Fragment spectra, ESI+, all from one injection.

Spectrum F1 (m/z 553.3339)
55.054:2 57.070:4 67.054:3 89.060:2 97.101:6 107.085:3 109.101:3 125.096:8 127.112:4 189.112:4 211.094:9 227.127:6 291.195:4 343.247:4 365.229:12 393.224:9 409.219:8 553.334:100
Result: Best ion formula, uncertain: C28H50NaO9+. RT = 7.0 min.
Peak assignments: 55.054: C4H7+; 57.070: C4H9+; 67.054: C5H7+; 89.060: C4H9O2+; 97.101: C7H13+; 107.085: C8H11+; 109.101: C8H13+; 125.096: C8H13O+; 127.112: C8H15O+; 189.112: C9H17O4+; 211.094: C9H16NaO4+; 227.127: C12H19O4+; 291.195: C18H27O3+; 343.247: C19H35O5+; 365.229: C19H34NaO5+; 393.224: C20H34NaO6+; 409.219: C20H34NaO7+; 553.334: C28H50NaO9+ (precursor)

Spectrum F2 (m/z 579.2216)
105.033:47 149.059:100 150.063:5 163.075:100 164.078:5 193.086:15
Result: Best ion formula, uncertain: C32H35O10+. This ion alone may not settle the call. RT = 7.2 min.
Peak assignments: 105.033: C7H5O+; 149.059: C9H9O2+; 163.075: C10H11O2+; 193.086: C11H13O3+

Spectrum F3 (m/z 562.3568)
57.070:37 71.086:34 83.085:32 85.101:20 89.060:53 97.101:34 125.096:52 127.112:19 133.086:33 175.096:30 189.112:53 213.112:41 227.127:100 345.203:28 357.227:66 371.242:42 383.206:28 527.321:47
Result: Best ion formula, uncertain: C28H52NO10+. RT = 6.7 min.
Peak assignments: 57.070: C4H9+; 71.086: C5H11+; 83.085: C6H11+; 85.101: C6H13+; 89.060: C4H9O2+; 97.101: C7H13+; 125.096: C8H13O+; 127.112: C8H15O+; 133.086: C6H13O3+; 175.096: C8H15O4+; 189.112: C9H17O4+; 213.112: C11H17O4+; 227.127: C12H19O4+; 357.227: C19H33O6+; 371.242: C20H35O6+; 527.321: C28H47O9+ (H2O + NH3 lost)

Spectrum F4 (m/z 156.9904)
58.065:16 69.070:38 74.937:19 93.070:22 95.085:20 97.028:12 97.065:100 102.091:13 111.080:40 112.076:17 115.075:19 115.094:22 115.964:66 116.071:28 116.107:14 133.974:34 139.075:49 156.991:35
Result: Reads as inorganic or metal-containing ion. This scan alone may not settle the call. RT = 7.1 min

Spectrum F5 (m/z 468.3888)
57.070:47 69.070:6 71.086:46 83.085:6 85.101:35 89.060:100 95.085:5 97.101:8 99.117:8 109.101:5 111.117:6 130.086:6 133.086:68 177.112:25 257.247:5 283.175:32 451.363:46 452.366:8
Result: [M+NH4]+ of C24H50O7; a weak lead is Hexaethylene glycol monododecyl ether, CCCCCCCCCCCCOCCOCCOCCOCCOCCOCCO or something close to it. RT = 7.0 min.
Ranked candidates for C24H50O7 [M+NH4]+: 0.57 Hexaethylene glycol monododecyl ether, CCCCCCCCCCCCOCCOCCOCCOCCOCCOCCO; 0.43 something else
Peak assignments: 57.070: C4H9+; 69.070: C5H9+; 71.086: C5H11+; 83.085: C6H11+; 85.101: C6H13+; 95.085: C7H11+; 97.101: C7H13+; 99.117: C7H15+; 109.101: C8H13+; 111.117: C8H15+; 257.247: C16H33O2+; 283.175: C12H27O7+; 451.363: C24H51O7+ (NH3 lost)

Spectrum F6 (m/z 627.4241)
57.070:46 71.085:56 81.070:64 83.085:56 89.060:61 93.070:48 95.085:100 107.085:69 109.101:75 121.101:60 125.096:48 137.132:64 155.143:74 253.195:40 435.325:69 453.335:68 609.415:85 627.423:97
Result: Best ion formula, uncertain: C38H59O7+. RT = 7.2 min.
Peak assignments: 57.070: C4H9+; 71.085: C5H11+; 81.070: C6H9+; 83.085: C6H11+; 93.070: C7H9+; 95.085: C7H11+; 107.085: C8H11+; 109.101: C8H13+; 121.101: C9H13+; 125.096: C8H13O+; 137.132: C10H17+; 155.143: C10H19O+; 253.195: C19H25+; 435.325: C30H43O2+; 453.335: C30H45O3+; 609.415: C38H57O6+ (H2O lost); 627.423: C38H59O7+ (precursor)

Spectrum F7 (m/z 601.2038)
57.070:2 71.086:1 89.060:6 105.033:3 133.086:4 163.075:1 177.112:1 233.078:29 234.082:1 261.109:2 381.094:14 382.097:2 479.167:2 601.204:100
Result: Likely formula C32H34O10 ([M+Na]+, ion C32H34NaO10+). This ion alone may not settle the call. RT = 7.1 min.
Peak assignments: 57.070: C4H9+; 71.086: C5H11+; 89.060: C4H9O2+; 105.033: C7H5O+; 133.086: C6H13O3+; 163.075: C10H11O2+; 177.112: C8H17O4+; 233.078: C11H14NaO4+; 261.109: C13H18NaO4+; 381.094: C19H18NaO7+; 479.167: C25H28NaO8+; 601.204: C32H34NaO10+ (precursor)

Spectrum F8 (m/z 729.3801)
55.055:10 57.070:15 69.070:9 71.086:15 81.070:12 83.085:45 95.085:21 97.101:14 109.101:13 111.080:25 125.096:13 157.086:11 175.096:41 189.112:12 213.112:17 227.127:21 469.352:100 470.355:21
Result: Tentative formulas, best first: C35H57N2O14+, score 0.27. By mass alone: 157.086 C8H13O3+, 125.096 C8H13O+, 111.080 C7H11O+, 109.101 C8H13+, 97.101 C7H13+, 95.085 C7H11+, 83.085 C6H11+, 81.070 C6H9+, 71.086 C5H11+, 69.070 C5H9+, 57.070 C4H9+, 55.055 C4H7+. RT = 6.8 min

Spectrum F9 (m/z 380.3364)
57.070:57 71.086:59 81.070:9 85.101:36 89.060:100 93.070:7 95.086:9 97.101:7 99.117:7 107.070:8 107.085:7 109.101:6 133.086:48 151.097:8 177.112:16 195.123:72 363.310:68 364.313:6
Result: Likely 3,6,9,12-Tetraoxatetracosan-1-ol, CCCCCCCCCCCCOCCOCCOCCOCCO or a close isomer (C20H42O5, [M+NH4]+). Class: Organooxygen compounds. RT = 7.0 min.
Ranked candidates for C20H42O5 [M+NH4]+: 0.75 3,6,9,12-Tetraoxatetracosan-1-ol, CCCCCCCCCCCCOCCOCCOCCOCCO; 0.03 2-[2-[2-[2-(3-methylundecoxy)ethoxy]ethoxy]ethoxy]ethanol, CCCCCCCCC(C)CCOCCOCCOCCOCCO; 0.22 something else
Peak assignments: 57.070: C4H9+; 71.086: C5H11+; 81.070: C6H9+; 85.101: C6H13+; 93.070: C7H9+; 95.086: C7H11+; 97.101: C7H13+; 99.117: C7H15+; 107.070: C4H11O3+; 107.085: C8H11+; 109.101: C8H13+; 151.097: C6H15O4+; 195.123: C8H19O5+; 363.310: C20H43O5+ (NH3 lost)

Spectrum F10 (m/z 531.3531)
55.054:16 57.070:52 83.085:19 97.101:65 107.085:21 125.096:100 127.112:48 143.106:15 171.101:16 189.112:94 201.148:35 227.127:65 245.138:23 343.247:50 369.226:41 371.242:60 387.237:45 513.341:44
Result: Best ion formula, uncertain: C28H51O9+. RT = 6.9 min.
Peak assignments: 55.054: C4H7+; 57.070: C4H9+; 83.085: C6H11+; 97.101: C7H13+; 107.085: C8H11+; 125.096: C8H13O+; 127.112: C8H15O+; 143.106: C8H15O2+; 171.101: C9H15O3+; 189.112: C9H17O4+; 201.148: C11H21O3+; 227.127: C12H19O4+; 245.138: C12H21O5+; 343.247: C19H35O5+; 369.226: C20H33O6+; 371.242: C20H35O6+; 387.237: C20H35O7+; 513.341: C28H49O8+ (H2O lost)

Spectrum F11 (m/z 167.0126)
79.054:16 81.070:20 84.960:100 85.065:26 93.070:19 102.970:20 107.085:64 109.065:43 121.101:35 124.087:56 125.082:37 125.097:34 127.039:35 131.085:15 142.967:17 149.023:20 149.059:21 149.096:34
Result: Likely calcium adduct ion: CaC5H7N2O2+. This scan alone may not settle the call. RT = 7.0 min

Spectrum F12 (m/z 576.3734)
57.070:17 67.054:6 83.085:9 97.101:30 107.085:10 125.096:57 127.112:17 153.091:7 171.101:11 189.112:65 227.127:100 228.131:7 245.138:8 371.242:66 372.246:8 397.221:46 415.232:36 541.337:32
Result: Best ion formula, uncertain: C29H54NO10+. RT = 7.0 min.
Peak assignments: 57.070: C4H9+; 67.054: C5H7+; 83.085: C6H11+; 97.101: C7H13+; 107.085: C8H11+; 125.096: C8H13O+; 127.112: C8H15O+; 153.091: C9H13O2+; 171.101: C9H15O3+; 189.112: C9H17O4+; 227.127: C12H19O4+; 245.138: C12H21O5+; 371.242: C20H35O6+; 415.232: C21H35O8+; 541.337: C29H49O9+ (H2O + NH3 lost)

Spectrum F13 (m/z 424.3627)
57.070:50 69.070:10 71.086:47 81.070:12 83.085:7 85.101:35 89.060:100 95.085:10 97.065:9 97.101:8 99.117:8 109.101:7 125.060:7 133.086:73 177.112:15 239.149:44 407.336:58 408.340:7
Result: [M+NH4]+ of C22H46O6; a weak lead is Laureth-5, CCCCCCCCCCCCOCCOCCOCCOCCOCCO or something close to it. Class: Organooxygen compounds. RT = 7.0 min.
Ranked candidates for C22H46O6 [M+NH4]+: 0.67 Laureth-5, CCCCCCCCCCCCOCCOCCOCCOCCOCCO; 0.07 CCCCCC(C)CCCCCOCCOCCOCCOCCOCCO; 0.06 CCCCCCCCC(C)CCOCCOCCOCCOCCOCCO; 0.03 CCCCCCC(C)CCCCOCCOCCOCCOCCOCCO; 0.17 something else
Peak assignments: 57.070: C4H9+; 69.070: C5H9+; 71.086: C5H11+; 81.070: C6H9+; 83.085: C6H11+; 85.101: C6H13+; 95.085: C7H11+; 97.065: C6H9O+; 97.101: C7H13+; 99.117: C7H15+; 109.101: C8H13+; 125.060: C7H9O2+; 239.149: C10H23O6+; 407.336: C22H47O6+ (NH3 lost)

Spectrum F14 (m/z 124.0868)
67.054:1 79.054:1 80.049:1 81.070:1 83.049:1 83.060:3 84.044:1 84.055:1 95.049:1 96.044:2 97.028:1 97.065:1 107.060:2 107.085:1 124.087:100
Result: The ion is C6H10N3+. RT = 7.0 min

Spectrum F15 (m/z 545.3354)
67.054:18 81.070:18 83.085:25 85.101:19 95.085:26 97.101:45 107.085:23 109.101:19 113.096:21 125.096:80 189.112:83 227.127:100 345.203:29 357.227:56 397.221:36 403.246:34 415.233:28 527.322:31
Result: By mass alone: 125.096 C8H13O+, 113.096 C7H13O+, 109.101 C8H13+, 107.085 C8H11+, 97.101 C7H13+, 95.085 C7H11+, 85.101 C6H13+, 83.085 C6H11+, 81.070 C6H9+, 67.054 C5H7+. RT = 6.7 min

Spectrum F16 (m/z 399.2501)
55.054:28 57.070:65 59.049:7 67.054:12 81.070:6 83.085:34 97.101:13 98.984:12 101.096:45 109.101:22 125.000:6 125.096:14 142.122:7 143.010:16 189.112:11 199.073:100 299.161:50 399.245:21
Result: [M+H]+ of C18H39O7P, probably Tri(butoxyethyl)phosphate, CCCCOCCOP(=O)(OCCOCCCC)OCCOCCCC. Class: Organic phosphoric acids and derivatives. RT = 6.7 min.
Ranked candidates for C18H39O7P [M+H]+: 0.77 Tri(butoxyethyl)phosphate, CCCCOCCOP(=O)(OCCOCCCC)OCCOCCCC; 0.23 something else
Peak assignments: 55.054: C4H7+; 57.070: C4H9+ (piece *CCCC); 59.049: C3H7O+; 67.054: C5H7+; 81.070: C6H9+; 83.085: C6H11+; 97.101: C7H13+; 98.984: H4O4P+; 101.096: C6H13O+ (piece *CCOCCCC); 109.101: C8H13+; 125.000: C2H6O4P+; 125.096: C8H13O+; 143.010: C2H8O5P+; 189.112: C9H17O4+; 199.073: C6H16O5P+; 299.161: C12H28O6P+ (piece *OP(=O)(OCCOCCCC)OCCOCCCC)

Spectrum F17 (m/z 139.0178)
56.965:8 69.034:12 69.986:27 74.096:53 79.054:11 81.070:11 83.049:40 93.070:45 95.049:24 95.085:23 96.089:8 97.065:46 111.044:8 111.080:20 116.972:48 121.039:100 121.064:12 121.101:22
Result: No confident match or formula. RT = 7.0 min

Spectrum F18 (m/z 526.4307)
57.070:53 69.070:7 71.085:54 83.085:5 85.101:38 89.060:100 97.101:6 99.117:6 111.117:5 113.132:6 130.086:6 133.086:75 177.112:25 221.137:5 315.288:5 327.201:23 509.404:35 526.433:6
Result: [M+NH4]+ of C27H56O8; a weak lead is CCCCCCCCCCCCCOCCOCCOCCOCCOCCOCCOCCO or something close to it. Class: Organooxygen compounds. RT = 7.2 min.
Ranked candidates for C27H56O8 [M+NH4]+: 0.67 CCCCCCCCCCCCCOCCOCCOCCOCCOCCOCCOCCO; 0.04 CC(C)CCCCCCCCCCOCCOCCOCCOCCOCCOCCOCCO; 0.29 something else
Peak assignments: 57.070: C4H9+; 69.070: C5H9+; 71.085: C5H11+; 83.085: C6H11+; 85.101: C6H13+; 97.101: C7H13+; 99.117: C7H15+; 111.117: C8H15+; 113.132: C8H17+; 327.201: C14H31O8+; 509.404: C27H57O8+ (NH3 lost); 526.433: C27H60NO8+ (precursor)

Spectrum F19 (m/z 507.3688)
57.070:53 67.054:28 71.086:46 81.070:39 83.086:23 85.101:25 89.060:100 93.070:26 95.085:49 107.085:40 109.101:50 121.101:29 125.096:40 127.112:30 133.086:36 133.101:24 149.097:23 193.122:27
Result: Best ion formula, uncertain: C30H51O6+. This scan alone may not settle the call. RT = 6.8 min.
Peak assignments: 57.070: C4H9+; 67.054: C5H7+; 71.086: C5H11+; 81.070: C6H9+; 83.086: C6H11+; 85.101: C6H13+; 93.070: C7H9+; 95.085: C7H11+; 107.085: C8H11+; 109.101: C8H13+; 121.101: C9H13+; 125.096: C8H13O+; 127.112: C8H15O+; 133.101: C10H13+; 149.097: C10H13O+; 193.122: C12H17O2+

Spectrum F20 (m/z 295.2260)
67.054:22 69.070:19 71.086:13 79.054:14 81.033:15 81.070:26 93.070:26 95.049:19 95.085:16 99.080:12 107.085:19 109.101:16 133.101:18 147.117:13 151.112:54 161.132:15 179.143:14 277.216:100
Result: Likely formula C18H30O3 ([M+H]+, ion C18H31O3+). Class: Fatty Acyls. RT = 6.8 min.
Peak assignments: 67.054: C5H7+; 69.070: C5H9+; 71.086: C5H11+; 79.054: C6H7+; 81.033: C5H5O+; 81.070: C6H9+; 93.070: C7H9+; 95.049: C6H7O+; 95.085: C7H11+; 99.080: C6H11O+; 107.085: C8H11+; 109.101: C8H13+; 133.101: C10H13+; 147.117: C11H15+; 151.112: C10H15O+; 161.132: C12H17+; 179.143: C12H19O+; 277.216: C18H29O2+ (H2O lost)

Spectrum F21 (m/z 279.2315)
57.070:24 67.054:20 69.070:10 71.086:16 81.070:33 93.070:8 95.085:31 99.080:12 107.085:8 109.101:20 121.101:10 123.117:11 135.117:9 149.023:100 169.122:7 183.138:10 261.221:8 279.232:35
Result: The ion is C18H31O2+. Class: Fatty Acyls. RT = 7.0 min.
Peak assignments: 57.070: C4H9+; 67.054: C5H7+; 69.070: C5H9+; 71.086: C5H11+; 81.070: C6H9+; 93.070: C7H9+; 95.085: C7H11+; 99.080: C6H11O+; 107.085: C8H11+; 109.101: C8H13+; 121.101: C9H13+; 123.117: C9H15+; 135.117: C10H15+; 169.122: C10H17O2+; 183.138: C11H19O2+ (C7H12 lost); 261.221: C18H29O+ (H2O lost); 279.232: C18H31O2+ (precursor)

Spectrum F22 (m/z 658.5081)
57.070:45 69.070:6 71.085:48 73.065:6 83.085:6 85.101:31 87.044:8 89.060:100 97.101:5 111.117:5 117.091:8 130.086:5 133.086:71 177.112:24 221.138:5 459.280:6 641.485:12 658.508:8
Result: [M+NH4]+ of C33H68O11; a weak lead is C13-Alcohol-10-ethoxylate, CCCCCCCCCCCCCOCCOCCOCCOCCOCCOCCOCCOCCOCCOCCO or something close to it. Class: Organooxygen compounds. RT = 7.1 min.
Ranked candidates for C33H68O11 [M+NH4]+: 0.38 C13-Alcohol-10-ethoxylate, CCCCCCCCCCCCCOCCOCCOCCOCCOCCOCCOCCOCCOCCOCCO; 0.04 CC(C)CCCCCCCCCCOCCOCCOCCOCCOCCOCCOCCOCCOCCOCCO; 0.58 something else
Peak assignments: 57.070: C4H9+; 69.070: C5H9+; 71.085: C5H11+; 73.065: C4H9O+; 83.085: C6H11+; 85.101: C6H13+; 87.044: C4H7O2+; 89.060: C4H9O2+; 97.101: C7H13+; 111.117: C8H15+; 117.091: C6H13O2+; 133.086: C6H13O3+; 177.112: C8H17O4+; 221.138: C10H21O5+; 459.280: C20H43O11+; 641.485: C33H69O11+ (NH3 lost); 658.508: C33H72NO11+ (precursor)

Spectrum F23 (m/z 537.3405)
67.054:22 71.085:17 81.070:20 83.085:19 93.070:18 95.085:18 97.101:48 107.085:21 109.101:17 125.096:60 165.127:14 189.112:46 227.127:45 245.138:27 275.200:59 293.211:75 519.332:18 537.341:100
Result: Best ion formula, uncertain: C28H50NaO8+. This ion alone may not settle the call. RT = 6.7 min.
Peak assignments: 67.054: C5H7+; 71.085: C5H11+; 81.070: C6H9+; 83.085: C6H11+; 93.070: C7H9+; 95.085: C7H11+; 97.101: C7H13+; 107.085: C8H11+; 109.101: C8H13+; 125.096: C8H13O+; 165.127: C11H17O+; 189.112: C9H17O4+; 227.127: C12H19O4+; 245.138: C12H21O5+; 275.200: C18H27O2+; 293.211: C18H29O3+; 537.341: C28H50NaO8+ (precursor)

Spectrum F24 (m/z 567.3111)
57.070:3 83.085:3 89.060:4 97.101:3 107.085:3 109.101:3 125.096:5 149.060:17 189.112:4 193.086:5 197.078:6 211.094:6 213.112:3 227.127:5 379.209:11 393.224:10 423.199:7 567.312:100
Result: Best ion formula, uncertain: C28H48NaO10+. RT = 6.8 min.
Peak assignments: 57.070: C4H9+; 83.085: C6H11+; 89.060: C4H9O2+; 97.101: C7H13+; 107.085: C8H11+; 109.101: C8H13+; 125.096: C8H13O+; 149.060: C9H9O2+; 189.112: C9H17O4+; 193.086: C11H13O3+; 197.078: C8H14NaO4+; 211.094: C9H16NaO4+; 213.112: C11H17O4+; 227.127: C12H19O4+; 379.209: C19H32NaO6+; 393.224: C20H34NaO6+; 423.199: C20H32NaO8+; 567.312: C28H48NaO10+ (precursor)

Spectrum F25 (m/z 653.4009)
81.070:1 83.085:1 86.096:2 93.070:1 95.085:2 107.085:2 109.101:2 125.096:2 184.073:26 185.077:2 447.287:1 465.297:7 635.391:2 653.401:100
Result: Tentative formulas, best first: C34H57N2O10+, score 0.69. Under C34H57N2O10+: assigned ions: 635.391 C34H55N2O9+, 465.297 C25H41N2O6+, 125.096 C8H13O+, 109.101 C8H13+, 107.085 C8H11+, 95.085 C7H11+, 93.070 C7H9+, 86.096 C5H12N+, 83.085 C6H11+, 81.070 C6H9+. RT = 7.0 min

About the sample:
Source given for the study: built environment
Mass spectrometer: Q Exactive
Method: C18 positive ESI Q Exactive Plus
Extract: 50% ethanol
Dataset: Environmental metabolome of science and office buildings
Keywords: built environment
